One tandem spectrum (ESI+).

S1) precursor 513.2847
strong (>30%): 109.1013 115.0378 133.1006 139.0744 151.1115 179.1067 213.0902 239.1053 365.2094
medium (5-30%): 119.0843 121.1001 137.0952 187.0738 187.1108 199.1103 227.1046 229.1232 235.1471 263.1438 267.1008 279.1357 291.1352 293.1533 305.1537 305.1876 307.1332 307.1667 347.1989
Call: Ion C30H41O7+, likely [M+H]+ of C30H40O7; structure open. tR 8.3 min.
Ranked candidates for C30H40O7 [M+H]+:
- 42% GanodericacidF, CC(CC(=O)CC(C)C1CC(=O)C2(C)C3=C(C(=O)CC12C)C1(C)CCC(=O)C(C)(C)C1CC3=O)C(=O)O
- 58% something else
Peaks:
- 365.2094 C24H29O3+
- 347.1989 C24H27O2+
- 307.1667 C21H23O2+
- 307.1332 C20H19O3+
- 305.1876 C22H25O+
- 305.1537 C21H21O2+
- 293.1533 C20H21O2+
- 291.1352 C20H19O2+
- 279.1357 C19H19O2+
- 267.1008 C17H15O3+
- 239.1053 C16H15O2+
- 235.1471 C18H19+
- 227.1046 C15H15O2+
- 213.0902 C14H13O2+
- 199.1103 C14H15O+
- 187.1108 C13H15O+
- 187.0738 C12H11O2+
- 179.1067 C11H15O2+
- 151.1115 C10H15O+
- 139.0744 C8H11O2+
- 137.0952 C9H13O+
- 119.0843 C9H11+
- 115.0378 C5H7O3+
- 109.1013 C8H13+

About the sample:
Species: Oldenlandia diffusa
MS platform: 6545 Q-TOF LC/MS
Preparation in this study: 50% ethanol extract; LC-Q-TOF (Agilent 6545), positive ion mode, data-dependent acquisition.
Run details: material: herbal medicine (traditional Chinese medicine) extract; extract: 50% ethanol
Project: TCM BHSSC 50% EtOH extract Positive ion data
Tags: TCM, 50% EtOH extract
